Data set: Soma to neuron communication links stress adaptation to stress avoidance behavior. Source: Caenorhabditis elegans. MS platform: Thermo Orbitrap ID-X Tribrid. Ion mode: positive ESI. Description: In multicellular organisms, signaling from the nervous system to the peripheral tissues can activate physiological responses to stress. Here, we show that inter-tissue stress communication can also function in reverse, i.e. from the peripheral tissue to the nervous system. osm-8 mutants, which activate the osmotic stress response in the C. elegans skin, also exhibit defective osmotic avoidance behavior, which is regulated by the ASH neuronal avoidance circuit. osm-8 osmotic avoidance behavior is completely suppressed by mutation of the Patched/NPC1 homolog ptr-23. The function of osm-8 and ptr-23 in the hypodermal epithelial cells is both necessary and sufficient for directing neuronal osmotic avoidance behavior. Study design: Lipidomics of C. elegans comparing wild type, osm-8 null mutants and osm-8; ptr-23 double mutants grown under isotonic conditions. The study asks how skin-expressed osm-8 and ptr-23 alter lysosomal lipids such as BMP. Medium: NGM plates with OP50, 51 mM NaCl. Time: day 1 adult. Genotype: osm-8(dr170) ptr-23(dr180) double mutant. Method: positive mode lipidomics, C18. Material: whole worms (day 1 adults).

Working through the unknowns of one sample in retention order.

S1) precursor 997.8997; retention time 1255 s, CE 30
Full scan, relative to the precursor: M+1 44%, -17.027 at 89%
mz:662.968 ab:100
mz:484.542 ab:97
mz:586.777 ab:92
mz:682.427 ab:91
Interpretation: Tentative composition C64H118NO6+. What was isolated is the M+1 isotope of that ion.

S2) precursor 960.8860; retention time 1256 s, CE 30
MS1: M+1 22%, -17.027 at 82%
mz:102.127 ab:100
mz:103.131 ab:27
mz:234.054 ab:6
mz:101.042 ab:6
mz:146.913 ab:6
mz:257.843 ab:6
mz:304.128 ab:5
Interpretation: Tentative composition C61H116NO6+. What was isolated is the M+2 isotope of that ion. (p = 0.86)

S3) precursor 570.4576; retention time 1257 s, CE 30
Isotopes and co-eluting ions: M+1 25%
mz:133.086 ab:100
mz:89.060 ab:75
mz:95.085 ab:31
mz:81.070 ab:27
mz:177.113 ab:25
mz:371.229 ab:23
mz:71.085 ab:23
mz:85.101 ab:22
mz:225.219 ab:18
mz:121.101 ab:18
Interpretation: Ion C29H64NO9+, likely [M+NH4]+ of C29H60O9; structure open. Likely class: Organooxygen compounds. A better scan would help confirm this. (p = 0.86).
Structure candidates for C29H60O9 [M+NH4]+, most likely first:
- CCCCCCCCCCCCCOCCOCCOCCOCCOCCOCCOCCOCCO 29%
- CC(C)CCCCCCCCCCOCCOCCOCCOCCOCCOCCOCCOCCO 4%
- CCCCCCCCCCCCOCC(C)OCCOCCOCCOCCOCCOCCOCCO 3%
- other 64%

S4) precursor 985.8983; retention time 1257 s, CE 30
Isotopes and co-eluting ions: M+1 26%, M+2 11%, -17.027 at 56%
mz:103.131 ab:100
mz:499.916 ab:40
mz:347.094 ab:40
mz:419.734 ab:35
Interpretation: Tentative composition C63H118NO6+. What was isolated is the M+1 isotope of that ion.

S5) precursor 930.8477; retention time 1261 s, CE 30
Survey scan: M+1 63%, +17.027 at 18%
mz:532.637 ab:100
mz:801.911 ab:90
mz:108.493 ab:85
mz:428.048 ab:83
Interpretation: Tentative composition C59H112NO6+.

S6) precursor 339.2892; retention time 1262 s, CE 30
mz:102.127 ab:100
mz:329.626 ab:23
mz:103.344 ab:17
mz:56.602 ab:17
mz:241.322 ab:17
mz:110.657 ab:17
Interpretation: Tentative composition C21H39O3+. Possibly formed in the source. Much of the strong signal is not assigned to this ion.

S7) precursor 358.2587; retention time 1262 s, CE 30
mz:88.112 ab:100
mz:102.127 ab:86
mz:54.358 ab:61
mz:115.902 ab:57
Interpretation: Tentative composition C19H36NO5+. (p = 0.64)

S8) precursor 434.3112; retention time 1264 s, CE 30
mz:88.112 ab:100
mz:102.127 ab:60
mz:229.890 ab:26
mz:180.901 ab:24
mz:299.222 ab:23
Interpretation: Tentative composition C22H44NO7+. (p = 0.61).
Structure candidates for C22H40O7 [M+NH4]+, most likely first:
- Agaric Acid, CCCCCCCCCCCCCCCCC(C(=O)O)C(O)(CC(=O)O)C(=O)O 26%
- other 74%

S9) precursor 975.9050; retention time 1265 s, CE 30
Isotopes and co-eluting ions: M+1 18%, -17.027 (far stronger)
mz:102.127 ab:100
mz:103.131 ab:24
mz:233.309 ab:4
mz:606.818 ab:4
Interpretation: Ion formula C61H119N2O6+; adduct and structure open. This ion alone may not settle the call. (p = 0.93)

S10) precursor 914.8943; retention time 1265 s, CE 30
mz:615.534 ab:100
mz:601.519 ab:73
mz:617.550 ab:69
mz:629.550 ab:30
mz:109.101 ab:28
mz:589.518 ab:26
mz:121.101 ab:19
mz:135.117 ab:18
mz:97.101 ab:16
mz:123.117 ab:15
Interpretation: Low-mass fragments fit 135.117 C10H15+, 123.117 C9H15+, 121.101 C9H13+, 109.101 C8H13+, 97.101 C7H13+. No confident formula. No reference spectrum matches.

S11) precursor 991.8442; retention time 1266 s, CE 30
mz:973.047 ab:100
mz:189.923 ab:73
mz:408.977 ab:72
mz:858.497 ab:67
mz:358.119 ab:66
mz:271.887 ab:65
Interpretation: Tentative composition C63H111N2O6+. This ion alone may not settle the call. Much of the strong signal is not assigned to this ion.

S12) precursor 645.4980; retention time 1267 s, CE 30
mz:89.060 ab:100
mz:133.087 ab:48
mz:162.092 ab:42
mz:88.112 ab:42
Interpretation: Ion formula C32H70NO11+; adduct and structure open. What was isolated is the M+1 isotope of that ion. (p = 0.93)

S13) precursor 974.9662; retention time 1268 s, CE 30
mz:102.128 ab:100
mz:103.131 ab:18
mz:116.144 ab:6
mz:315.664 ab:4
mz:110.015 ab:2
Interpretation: Low-mass fragments fit 116.144 C7H18N+, 102.128 C6H16N+. No confident formula. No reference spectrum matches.

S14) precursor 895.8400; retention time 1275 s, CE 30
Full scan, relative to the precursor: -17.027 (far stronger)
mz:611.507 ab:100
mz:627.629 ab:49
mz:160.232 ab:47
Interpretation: Tentative composition C55H111N2O6+. This ion alone may not settle the call.

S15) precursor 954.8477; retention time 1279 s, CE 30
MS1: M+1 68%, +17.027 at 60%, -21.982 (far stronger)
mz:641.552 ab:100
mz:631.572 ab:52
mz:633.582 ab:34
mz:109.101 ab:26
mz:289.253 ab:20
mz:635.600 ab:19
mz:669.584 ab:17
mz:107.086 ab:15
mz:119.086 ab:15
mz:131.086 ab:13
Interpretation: Ion formula C61H112NO6+; adduct and structure open. Likely class: Glycerolipids. (p = 0.99)

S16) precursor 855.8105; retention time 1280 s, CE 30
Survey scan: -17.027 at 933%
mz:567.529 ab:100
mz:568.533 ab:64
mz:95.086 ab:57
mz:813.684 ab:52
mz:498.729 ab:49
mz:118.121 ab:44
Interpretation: Tentative composition C52H107N2O6+. This ion alone may not settle the call.

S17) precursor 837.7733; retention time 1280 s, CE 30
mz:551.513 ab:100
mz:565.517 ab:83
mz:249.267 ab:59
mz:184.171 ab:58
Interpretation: Tentative composition C52H102NO6+. What was isolated is the M+1 isotope of that ion.

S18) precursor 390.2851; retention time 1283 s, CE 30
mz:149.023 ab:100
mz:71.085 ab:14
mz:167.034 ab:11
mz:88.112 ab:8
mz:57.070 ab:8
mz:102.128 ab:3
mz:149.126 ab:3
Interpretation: Tentative composition C20H40NO6+. This ion alone may not settle the call. (p = 0.79)

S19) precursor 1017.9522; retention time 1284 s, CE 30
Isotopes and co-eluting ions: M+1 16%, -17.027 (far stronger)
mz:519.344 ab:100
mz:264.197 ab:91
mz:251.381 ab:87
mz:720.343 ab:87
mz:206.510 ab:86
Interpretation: Tentative composition C64H125N2O6+. This ion alone may not settle the call. Much of the strong signal is not assigned to this ion.

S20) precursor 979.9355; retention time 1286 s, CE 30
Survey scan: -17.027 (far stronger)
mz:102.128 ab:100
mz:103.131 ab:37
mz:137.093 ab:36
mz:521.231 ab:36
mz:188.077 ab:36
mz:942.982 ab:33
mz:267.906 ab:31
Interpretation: Tentative composition C61H123N2O6+. This ion alone may not settle the call. Much of the strong signal is not assigned to this ion.

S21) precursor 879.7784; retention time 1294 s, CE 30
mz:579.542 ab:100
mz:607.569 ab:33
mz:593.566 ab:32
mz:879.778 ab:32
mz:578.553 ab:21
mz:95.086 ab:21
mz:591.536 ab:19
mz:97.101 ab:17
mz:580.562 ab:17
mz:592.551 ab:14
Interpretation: Tentative composition C56H104NaO5+. This ion alone may not settle the call. The spectrum may be mixed.

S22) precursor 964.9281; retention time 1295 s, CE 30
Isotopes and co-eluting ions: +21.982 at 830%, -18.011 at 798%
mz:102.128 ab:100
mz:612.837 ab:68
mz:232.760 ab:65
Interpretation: Tentative composition C61H122NO6+. A better scan would help confirm this.

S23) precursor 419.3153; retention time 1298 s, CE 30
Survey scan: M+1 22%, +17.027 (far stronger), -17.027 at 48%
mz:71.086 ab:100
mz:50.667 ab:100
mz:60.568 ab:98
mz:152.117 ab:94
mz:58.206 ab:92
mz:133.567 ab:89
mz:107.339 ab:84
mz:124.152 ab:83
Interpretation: Tentative composition C26H43O4+. A better scan would help confirm this. Much of the strong signal is not assigned to this ion.

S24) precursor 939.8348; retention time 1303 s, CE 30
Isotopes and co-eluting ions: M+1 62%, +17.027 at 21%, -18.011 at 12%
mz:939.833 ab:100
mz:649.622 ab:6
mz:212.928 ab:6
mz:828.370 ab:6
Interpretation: Ion formula C59H112NaO6+; adduct and structure open. This ion alone may not settle the call.

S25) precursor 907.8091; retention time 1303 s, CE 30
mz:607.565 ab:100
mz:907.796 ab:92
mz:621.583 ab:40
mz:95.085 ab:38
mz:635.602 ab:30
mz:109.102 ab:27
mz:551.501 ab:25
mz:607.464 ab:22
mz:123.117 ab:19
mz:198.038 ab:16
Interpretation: Tentative composition C58H108NaO5+. The spectrum may be mixed.

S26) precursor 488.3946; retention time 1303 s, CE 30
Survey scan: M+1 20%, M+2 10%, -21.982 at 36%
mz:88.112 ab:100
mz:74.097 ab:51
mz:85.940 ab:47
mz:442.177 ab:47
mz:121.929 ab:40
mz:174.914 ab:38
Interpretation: Tentative composition C27H54NO6+. Much of the strong signal is not assigned to this ion.

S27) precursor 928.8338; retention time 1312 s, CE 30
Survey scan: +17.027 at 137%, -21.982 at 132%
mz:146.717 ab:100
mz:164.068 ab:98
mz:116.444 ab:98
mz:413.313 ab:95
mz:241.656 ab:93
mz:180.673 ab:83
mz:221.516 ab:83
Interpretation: Tentative composition C59H110NO6+. A better scan would help confirm this. Much of the strong signal is not assigned to this ion.

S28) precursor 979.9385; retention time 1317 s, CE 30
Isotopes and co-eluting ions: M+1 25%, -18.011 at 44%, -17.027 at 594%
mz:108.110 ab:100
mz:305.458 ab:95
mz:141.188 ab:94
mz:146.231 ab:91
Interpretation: Tentative composition C61H123N2O6+. This ion alone may not settle the call. Much of the strong signal is not assigned to this ion.

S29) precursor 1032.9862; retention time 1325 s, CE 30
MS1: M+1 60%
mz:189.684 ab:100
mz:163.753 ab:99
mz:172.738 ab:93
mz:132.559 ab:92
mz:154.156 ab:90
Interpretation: Ion formula C66H130NO6+; adduct and structure open. A better scan would help confirm this. Much of the strong signal is not assigned to this ion.

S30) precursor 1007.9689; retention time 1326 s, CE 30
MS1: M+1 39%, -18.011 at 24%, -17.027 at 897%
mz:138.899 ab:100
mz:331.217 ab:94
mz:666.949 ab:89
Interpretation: Ion formula C63H127N2O6+; adduct and structure open. This ion alone may not settle the call.
